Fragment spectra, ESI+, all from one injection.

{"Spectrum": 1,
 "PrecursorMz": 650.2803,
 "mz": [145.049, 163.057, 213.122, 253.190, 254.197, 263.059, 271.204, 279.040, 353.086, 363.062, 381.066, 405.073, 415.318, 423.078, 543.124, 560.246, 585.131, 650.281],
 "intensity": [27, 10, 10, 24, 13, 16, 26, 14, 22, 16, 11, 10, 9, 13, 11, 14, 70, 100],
 "label": ["", "", "C10H17N2O3+", "C14H25N2O2+", "", "", "C19H27O+", "", "", "C19H11N2O6+", "", "", "", "C21H15N2O8+", "", "C30H34N5O6+ loss of C3H6O3", "", "C33H40N5O9+ precursor"]}
-> Ion formula probably C33H40N5O9+. This ion alone may not settle the call. Estimated probability 0.56. RT = 4.4 min

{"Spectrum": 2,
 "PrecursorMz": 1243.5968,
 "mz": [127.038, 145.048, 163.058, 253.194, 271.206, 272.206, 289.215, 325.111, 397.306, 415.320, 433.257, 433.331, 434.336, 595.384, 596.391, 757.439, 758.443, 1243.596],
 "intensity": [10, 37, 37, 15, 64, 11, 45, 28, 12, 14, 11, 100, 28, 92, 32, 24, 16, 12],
 "label": ["C6H7O3+", "C6H9O4+", "C6H11O5+", "C19H25+", "C19H27O+", "", "C19H29O2+", "C12H21O10+", "C27H41O2+", "C27H43O3+", "C25H37O6+", "C27H45O4+", "", "", "", "C43H65O11+", "", "C57H95O29+ precursor"]}
-> [M+H]+ of C57H94O29; a weak lead is CC1CCC2(OC1)OC1CC3C4CCC5CC(OC6OC(CO)C(O)C(OC7OC(CO)C(OC8OC(CO)C(O)C(OC9OC(CO)C(O)C(O)C9O)C8OC8OC(CO)C(O)C(O)C8O)C(O)C7O)C6O)C(O)CC5(C)C4CCC3(C)C1C2C or something close to it. Class: Steroids and steroid derivatives. Estimated probability 0.52. RT = 4.4 min

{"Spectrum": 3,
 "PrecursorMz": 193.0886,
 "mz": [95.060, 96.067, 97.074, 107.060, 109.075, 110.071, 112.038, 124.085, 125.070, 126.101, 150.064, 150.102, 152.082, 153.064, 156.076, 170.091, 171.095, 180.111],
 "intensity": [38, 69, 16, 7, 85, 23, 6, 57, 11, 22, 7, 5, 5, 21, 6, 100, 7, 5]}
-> Unknown. RT = 0.2 min

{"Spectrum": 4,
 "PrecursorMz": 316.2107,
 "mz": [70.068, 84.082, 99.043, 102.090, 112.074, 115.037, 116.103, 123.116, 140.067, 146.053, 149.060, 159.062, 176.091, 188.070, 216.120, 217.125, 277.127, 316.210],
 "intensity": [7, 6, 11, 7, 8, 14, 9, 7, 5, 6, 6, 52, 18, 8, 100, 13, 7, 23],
 "label": ["", "", "C5H7O2+", "C5H12NO+", "C6H10NO+", "C5H7O3+", "", "C9H15+ loss of C7H15NO5", "", "", "", "C7H11O4+ loss of C9H19NO", "C7H14NO4+ loss of C9H16O", "", "C10H18NO4+ loss of C6H12O", "", "", "C16H30NO5+ precursor"]}
-> [M+H]+ of C16H29NO5; a weak lead is COC(=O)CCC(=O)OCCN1C(C)(C)CC(O)CC1(C)C or something close to it. Estimated probability 0.52. RT = 0.6 min.
Structure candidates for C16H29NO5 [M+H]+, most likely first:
  COC(=O)CCC(=O)OCCN1C(C)(C)CC(O)CC1(C)C (0.37)
  C=C(CC(=O)OC)OOCCN1C(C)(C)CC(O)CC1(C)C (0.06)
  COC(=O)CCC(=O)OCCN1C(C)(C)CCC(O)C1(C)C (0.03)
  none of these (0.54)

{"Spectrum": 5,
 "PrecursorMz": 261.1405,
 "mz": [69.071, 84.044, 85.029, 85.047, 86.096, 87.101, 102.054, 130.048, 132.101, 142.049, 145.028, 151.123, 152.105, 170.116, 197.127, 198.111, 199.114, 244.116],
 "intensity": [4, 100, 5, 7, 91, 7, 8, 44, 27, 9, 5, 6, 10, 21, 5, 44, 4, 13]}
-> Fragments with one fitting formula: 86.096 C5H12N+. Possible markers: 86.096 (leucine or isoleucine immonium). RT = 0.5 min

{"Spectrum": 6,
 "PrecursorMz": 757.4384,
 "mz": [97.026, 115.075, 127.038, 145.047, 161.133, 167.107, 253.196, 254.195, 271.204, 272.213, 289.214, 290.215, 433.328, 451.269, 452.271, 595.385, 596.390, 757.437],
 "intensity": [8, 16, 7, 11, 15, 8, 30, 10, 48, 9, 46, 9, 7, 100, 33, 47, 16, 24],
 "label": ["", "C6H11O2+", "C6H7O3+", "C6H9O4+", "C12H17+", "C10H15O2+", "", "", "C19H27O+", "", "C19H29O2+", "", "C27H45O4+", "C25H39O7+", "", "", "", "C39H65O14+ precursor"]}
-> [M+H]+ of C39H64O14; a weak lead is CC1CCC2(OC1)OC1CC3C4CC(OC5OC(CO)C(OC6OC(CO)C(O)C(O)C6O)C(O)C5O)C5CC(O)CCC5(C)C4CCC3(C)C1C2C or something close to it. Class: Steroids and steroid derivatives. Estimated probability 0.51. RT = 4.2 min

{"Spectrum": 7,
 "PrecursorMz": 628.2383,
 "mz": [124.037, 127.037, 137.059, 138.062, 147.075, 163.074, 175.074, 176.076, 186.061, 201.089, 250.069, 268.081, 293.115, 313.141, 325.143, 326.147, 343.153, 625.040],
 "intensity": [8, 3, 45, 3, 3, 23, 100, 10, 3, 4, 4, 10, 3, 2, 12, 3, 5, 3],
 "label": ["C6H6NO2+", "", "C8H9O2+", "", "", "C10H11O2+", "C11H11O2+", "", "", "", "C12H12NO5+", "C12H14NO6+", "", "", "C20H21O4+", "", "C20H23O5+", ""]}
-> C32H38NO12+; most likely C32H37NO12 as [M+H]+. No structure assigned. Estimated probability 0.70. RT = 3.9 min

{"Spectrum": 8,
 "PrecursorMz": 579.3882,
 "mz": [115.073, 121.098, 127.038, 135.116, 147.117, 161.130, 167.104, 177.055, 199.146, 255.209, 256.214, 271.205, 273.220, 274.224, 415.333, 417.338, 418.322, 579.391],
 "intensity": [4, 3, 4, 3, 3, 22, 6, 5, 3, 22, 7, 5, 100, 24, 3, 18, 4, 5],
 "label": ["C6H11O2+", "", "C6H7O3+", "", "", "C12H17+", "C10H15O2+", "C10H9O3+", "", "C19H27+", "", "C19H27O+", "C19H29O+", "", "", "", "", "C33H55O8+ precursor"]}
-> Likely Timosaponin a1, CC1CCC2(OC1)OC1CC3C4CCC5CC(OC6OC(CO)C(O)C(O)C6O)CCC5(C)C4CCC3(C)C1C2C or a close isomer (C33H54O8, [M+H]+). Estimated probability 0.71. RT = 4.5 min.
Structure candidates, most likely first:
  Timosaponin a1, CC1CCC2(OC1)OC1CC3C4CCC5CC(OC6OC(CO)C(O)C(O)C6O)CCC5(C)C4CCC3(C)C1C2C as [M+H]+ (0.20)
  Asparagoside B, CC(CCC1(O)OC2CC3C4CCC5CC(O)CCC5(C)C4CCC3(C)C2C1C)COC1OC(CO)C(O)C(O)C1O as [M+H-H2O]+ (0.07)
  none of these (0.73)

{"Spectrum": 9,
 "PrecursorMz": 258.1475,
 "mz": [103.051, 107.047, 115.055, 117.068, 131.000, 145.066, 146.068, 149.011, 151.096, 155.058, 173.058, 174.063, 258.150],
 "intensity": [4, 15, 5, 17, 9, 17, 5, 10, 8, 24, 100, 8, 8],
 "label": ["", "C7H7O+ loss of C9H13NO", "", "C9H9+ loss of C7H11NO2", "", "", "", "", "", "", "C11H9O2+ loss of C5H11N", "", ""]}
-> Ion formula probably C16H20NO2+. A better scan would help confirm this. Estimated probability 0.85. RT = 5.2 min

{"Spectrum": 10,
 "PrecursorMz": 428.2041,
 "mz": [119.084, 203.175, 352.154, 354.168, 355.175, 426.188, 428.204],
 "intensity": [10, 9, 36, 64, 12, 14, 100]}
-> Candidate ion formulas, none certain: C22H31NNaO6+ 0.15. RT = 5.2 min

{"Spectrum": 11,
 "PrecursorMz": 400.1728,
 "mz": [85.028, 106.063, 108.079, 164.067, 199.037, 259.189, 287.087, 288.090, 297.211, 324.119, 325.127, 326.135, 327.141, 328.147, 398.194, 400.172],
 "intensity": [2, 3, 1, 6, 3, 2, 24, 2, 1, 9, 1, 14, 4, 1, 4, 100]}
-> Fragments with one fitting formula: 85.028 C4H5O2+. Candidate ion formulas, none certain: C15H31NO9P+ 0.39. RT = 5.2 min

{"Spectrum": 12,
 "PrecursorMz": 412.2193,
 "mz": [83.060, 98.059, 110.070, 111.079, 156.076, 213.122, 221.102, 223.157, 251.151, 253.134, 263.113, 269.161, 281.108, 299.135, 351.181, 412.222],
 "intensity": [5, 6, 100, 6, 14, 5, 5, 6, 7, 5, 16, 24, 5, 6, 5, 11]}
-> Unassigned. RT = 0.6 min

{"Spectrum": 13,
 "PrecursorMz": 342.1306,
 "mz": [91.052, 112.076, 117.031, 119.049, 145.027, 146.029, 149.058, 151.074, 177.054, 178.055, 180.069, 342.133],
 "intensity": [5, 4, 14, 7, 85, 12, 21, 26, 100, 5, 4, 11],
 "label": ["C7H7+", "", "C8H5O+", "C8H7O+", "C9H5O2+ loss of C10H15NO3", "", "C9H9O2+ loss of C10H11NO3", "C9H11O2+ loss of C10H9NO3", "C10H9O3+ loss of C9H11NO2", "", "", "C19H20NO5+ precursor"]}
-> Ion formula probably C19H20NO5+. A better scan would help confirm this. Estimated probability 0.83. RT = 4.5 min

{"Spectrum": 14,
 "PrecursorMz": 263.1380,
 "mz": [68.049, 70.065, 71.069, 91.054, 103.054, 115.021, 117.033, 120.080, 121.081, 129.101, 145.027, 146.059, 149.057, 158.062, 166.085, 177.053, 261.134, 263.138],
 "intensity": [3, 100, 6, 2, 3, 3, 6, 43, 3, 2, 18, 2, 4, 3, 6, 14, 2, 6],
 "label": ["", "C4H8N+ loss of C10H11NO3", "", "", "", "", "C8H5O+ loss of C6H14N2O2", "C8H10N+ loss of C6H9NO3", "", "", "C9H5O2+ loss of C5H14N2O", "", "C9H9O2+ loss of C5H10N2O", "", "C9H12NO2+ loss of C5H7NO", "C10H9O3+ loss of C4H10N2", "", ""]}
-> [M+H]+ of C14H18N2O3; a weak lead is Prolylyphenylalanine, O=C(O)C(Cc1ccccc1)NC(=O)C1CCCN1 or something close to it. Class: Carboxylic acids and derivatives. Estimated probability 0.55. RT = 0.6 min.
Structure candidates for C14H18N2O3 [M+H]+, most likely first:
  Prolylyphenylalanine, O=C(O)C(Cc1ccccc1)NC(=O)C1CCCN1 (0.55)
  none of these (0.45)

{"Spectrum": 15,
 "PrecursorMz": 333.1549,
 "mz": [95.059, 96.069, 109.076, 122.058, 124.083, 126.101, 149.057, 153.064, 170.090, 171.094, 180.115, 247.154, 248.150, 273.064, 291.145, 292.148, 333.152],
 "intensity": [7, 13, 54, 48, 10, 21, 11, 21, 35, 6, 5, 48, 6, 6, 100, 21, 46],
 "label": ["C5H7N2+", "", "C6H9N2+", "C7H8NO+", "", "C6H12N3+", "C9H9O2+ loss of C7H12N4O2", "C7H9N2O2+ loss of C9H12N2O2", "C7H12N3O2+ loss of C9H9NO2", "", "", "C13H19N4O+ loss of C3H2O3", "", "", "C14H19N4O3+ loss of C2H2O", "", "C16H21N4O4+ precursor"]}
-> Ion formula probably C16H21N4O4+. Class: Carboxylic acids and derivatives. Estimated probability 0.86. RT = 0.6 min

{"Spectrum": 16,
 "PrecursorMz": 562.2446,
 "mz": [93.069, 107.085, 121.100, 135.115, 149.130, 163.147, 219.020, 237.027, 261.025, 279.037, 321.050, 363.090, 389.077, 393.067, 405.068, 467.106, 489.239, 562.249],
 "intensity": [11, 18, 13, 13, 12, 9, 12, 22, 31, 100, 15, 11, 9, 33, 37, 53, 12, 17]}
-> Fragments with one fitting formula: 163.147 C12H19+, 107.085 C8H11+. RT = 4.9 min

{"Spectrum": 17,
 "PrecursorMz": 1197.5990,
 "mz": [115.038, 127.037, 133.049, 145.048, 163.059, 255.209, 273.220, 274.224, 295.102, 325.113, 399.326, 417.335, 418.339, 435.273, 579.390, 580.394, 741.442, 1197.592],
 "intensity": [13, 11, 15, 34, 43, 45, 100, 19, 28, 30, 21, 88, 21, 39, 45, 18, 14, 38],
 "label": ["C5H7O3+", "C6H7O3+", "C5H9O4+", "C6H9O4+", "C6H11O5+", "C19H27+", "C19H29O+", "", "C11H19O9+", "C12H21O10+", "C27H43O2+", "C27H45O3+", "", "C25H39O6+", "", "", "C39H65O13+", "C56H93O27+ precursor"]}
-> [M+H]+ of C56H92O27; a weak lead is CC1CCC2(OC1)OC1CC3C4CCC5CC(OC6OC(CO)C(OC7OC(CO)C(O)C(OC8OC(CO)C(O)C(OC9OCC(O)C(O)C9O)C8O)C7OC7OC(CO)C(O)C(O)C7O)C(O)C6O)CCC5(C)C4CCC3(C)C1C2C or something close to it. Class: Steroids and steroid derivatives. Estimated probability 0.52. RT = 4.6 min

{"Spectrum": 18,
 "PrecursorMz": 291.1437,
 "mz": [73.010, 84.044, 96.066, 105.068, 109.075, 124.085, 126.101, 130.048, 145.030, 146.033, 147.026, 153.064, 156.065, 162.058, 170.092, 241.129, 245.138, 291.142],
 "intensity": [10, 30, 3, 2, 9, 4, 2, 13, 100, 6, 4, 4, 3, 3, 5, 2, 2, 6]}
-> Ion formula probably C14H19N4O3+. A better scan would help confirm this. Much of the strong signal is not assigned to this ion. RT = 0.4 min

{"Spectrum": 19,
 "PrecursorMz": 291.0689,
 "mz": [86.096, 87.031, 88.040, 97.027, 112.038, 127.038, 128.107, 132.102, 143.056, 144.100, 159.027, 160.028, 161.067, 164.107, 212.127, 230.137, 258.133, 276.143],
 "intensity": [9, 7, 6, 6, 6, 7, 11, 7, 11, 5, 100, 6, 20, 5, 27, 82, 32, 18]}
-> [M+Na]+ of C10H12N4O5, probably Inosine, O=c1nc[nH]c2c1ncn2C1OC(CO)C(O)C1O. Much of the strong signal is not assigned to this ion. RT = 0.3 min

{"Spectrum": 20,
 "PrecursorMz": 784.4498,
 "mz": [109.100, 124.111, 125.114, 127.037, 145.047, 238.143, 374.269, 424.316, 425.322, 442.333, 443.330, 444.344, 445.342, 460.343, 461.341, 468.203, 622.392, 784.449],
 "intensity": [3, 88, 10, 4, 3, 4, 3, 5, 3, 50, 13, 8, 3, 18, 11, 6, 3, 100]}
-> Losses from the precursor: C12H20O10 to 460.343. Fragments with one fitting formula: 124.111 C8H14N+. RT = 4.7 min

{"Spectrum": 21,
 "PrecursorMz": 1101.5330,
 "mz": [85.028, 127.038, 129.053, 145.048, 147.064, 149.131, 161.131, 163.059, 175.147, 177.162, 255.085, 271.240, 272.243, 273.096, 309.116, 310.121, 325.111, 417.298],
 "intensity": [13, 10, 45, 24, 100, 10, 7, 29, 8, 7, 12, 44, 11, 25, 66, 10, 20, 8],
 "label": ["C4H5O2+", "C6H7O3+", "C6H9O3+", "C6H9O4+", "C6H11O4+", "C11H17+", "C12H17+", "C6H11O5+", "C13H19+", "C13H21+", "C12H15O6+", "C20H31+", "", "C12H17O7+", "C12H21O9+", "", "C12H21O10+", "C26H41O4+"]}
-> [M+H]+ of C50H84O26; a weak lead is C=CC(C)(CCC=C(C)CCC=C(C)CCC=C(C)COC1OC(COC2OC(C)C(O)C(O)C2O)C(O)C(O)C1OC1OC(CO)C(O)C(O)C1O)OC1OC(CO)C(OC2OC(CO)C(O)C(O)C2O)C(O)C1O or something close to it. Class: Prenol lipids. Estimated probability 0.53. RT = 4.8 min.
Structure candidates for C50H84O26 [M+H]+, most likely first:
  C=CC(C)(CCC=C(C)CCC=C(C)CCC=C(C)COC1OC(COC2OC(C)C(O)C(O)C2O)C(O)C(O)C1OC1OC(CO)C(O)C(O)C1O)OC1OC(CO)C(O)C(O)C1OC1OC(CO)C(O)C(O)C1O (0.20)
  Capsianoside III, C=CC(C)(CCC=C(C)CCC=C(C)CCC=C(C)COC1OC(CO)C(O)C(O)C1OC1OC(COC2OC(C)C(O)C(O)C2O)C(O)C(O)C1O)OC1OC(CO)C(O)C(O)C1OC1OC(CO)C(O)C(O)C1O (0.17)
  C=CC(C)(CCC=C(C)CCC=C(C)CCC=C(C)COC1OC(COC2OC(C)C(O)C(O)C2O)C(O)C(O)C1OC1OC(CO)C(O)C(O)C1O)OC1OC(CO)C(OC2OC(CO)C(O)C(O)C2O)C(O)C1O (0.05)
  C=CC(C)(CCC=C(C)CCC=C(C)C(O)CC=C(C)COC1OC(COC2OC(C)C(O)C(O)C2O)C(OC2OC(C)C(O)C(O)C2O)C(O)C1O)OC1OC(CO)C(O)C(O)C1OC1OC(CO)C(O)C(O)C1O (0.04)
  none of these (0.54)

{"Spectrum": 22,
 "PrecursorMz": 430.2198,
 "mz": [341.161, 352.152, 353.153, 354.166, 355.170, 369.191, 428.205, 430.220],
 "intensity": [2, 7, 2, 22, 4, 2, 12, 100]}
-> Candidate ion formulas, none certain: C22H33NNaO6+ 0.10. RT = 5.2 min

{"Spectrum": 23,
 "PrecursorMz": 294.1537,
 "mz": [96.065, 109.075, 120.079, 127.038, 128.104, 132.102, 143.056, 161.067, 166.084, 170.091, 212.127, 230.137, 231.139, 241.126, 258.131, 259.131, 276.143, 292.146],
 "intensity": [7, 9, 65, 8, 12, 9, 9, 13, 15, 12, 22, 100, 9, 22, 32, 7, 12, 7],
 "label": ["", "", "C8H10N+ loss of C4H14O7", "C6H7O3+ loss of C6H17NO4", "", "C6H14NO2+ loss of C6H10O5", "", "", "C9H12NO2+ loss of C3H12O5", "", "C11H18NO3+ loss of CH6O4", "C11H20NO4+ loss of CH2O2 + H2O", "", "C9H21O7+ loss of C3H3N", "C12H20NO5+ loss of 2 H2O", "", "C12H22NO6+ loss of H2O", ""]}
-> [M+H]+ of C12H23NO7; a weak lead is CC(C)CC(NC(C=O)C(O)C(O)C(O)CO)C(=O)O or something close to it. Class: Carboxylic acids and derivatives. Estimated probability 0.66. RT = 0.4 min.
Structure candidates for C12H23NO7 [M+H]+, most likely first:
  CC(C)CC(NC(C=O)C(O)C(O)C(O)CO)C(=O)O (0.42)
  CC(C)CC(NCC(=O)C(O)C(O)C(O)CO)C(=O)O (0.04)
  CC(C)(C)C(N)C(=O)OCC(=O)C(O)C(O)C(O)CO (0.03)
  none of these (0.51)

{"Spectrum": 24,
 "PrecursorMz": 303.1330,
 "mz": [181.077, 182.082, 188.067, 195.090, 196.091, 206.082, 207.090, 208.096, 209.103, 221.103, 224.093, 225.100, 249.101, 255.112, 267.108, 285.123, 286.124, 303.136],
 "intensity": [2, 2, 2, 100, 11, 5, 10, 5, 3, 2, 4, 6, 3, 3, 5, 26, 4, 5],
 "label": ["", "", "", "C13H11N2+ loss of C3H8O4", "", "", "C14H11N2+ loss of C2H8O4", "C11H14NO3+ loss of C5H5NO", "", "", "", "C14H13N2O+ loss of C2H6O3", "", "", "C16H15N2O2+ loss of 2 H2O", "C16H17N2O3+ loss of H2O", "", ""]}
-> [M+H]+ of C16H18N2O4; best candidate, uncertain: Aspergillspin B, OCC(O)C(O)CC(O)c1nccc2c1[nH]c1ccccc12. Class: Harmala alkaloids. Estimated probability 0.63. RT = 0.7 min.
Structure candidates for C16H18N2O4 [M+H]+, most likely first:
  Aspergillspin B, OCC(O)C(O)CC(O)c1nccc2c1[nH]c1ccccc12 (0.63)
  none of these (0.37)

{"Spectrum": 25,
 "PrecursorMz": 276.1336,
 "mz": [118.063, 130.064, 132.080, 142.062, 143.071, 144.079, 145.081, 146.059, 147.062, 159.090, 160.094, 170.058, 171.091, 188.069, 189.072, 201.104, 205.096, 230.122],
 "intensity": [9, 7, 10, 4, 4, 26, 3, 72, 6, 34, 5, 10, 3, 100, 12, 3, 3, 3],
 "label": ["C8H8N+ loss of C6H10N2O3", "C9H8N+ loss of C5H10N2O3", "C9H10N+ loss of C5H8N2O3", "", "", "C10H10N+ loss of C4H8N2O3", "", "C9H8NO+ loss of C5H10N2O2", "", "C10H11N2+ loss of C4H7NO3", "", "C11H8NO+ loss of C3H10N2O2", "", "C11H10NO2+ loss of C3H8N2O", "", "", "", ""]}
-> Likely Alanyl-tryptophan, CC(N)C(=O)NC(Cc1c[nH]c2ccccc12)C(=O)O or a close isomer (C14H17N3O3, [M+H]+). Class: Carboxylic acids and derivatives. Estimated probability 0.71. RT = 0.7 min.
Structure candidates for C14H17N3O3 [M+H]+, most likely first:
  Alanyl-tryptophan, CC(N)C(=O)NC(Cc1c[nH]c2ccccc12)C(=O)O (0.71)
  none of these (0.29)

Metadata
Source given for the study: food metagenome
Instrument: maXis
Run details: method: C18 reverse phase UHPLC, ESI positive, Bruker maXis impact HD; material: Turkey_NFS; setting: solid material, frozen; extract: ethanol-water (19:1)
Study: GFOP - Food - Beverage - Data set 1
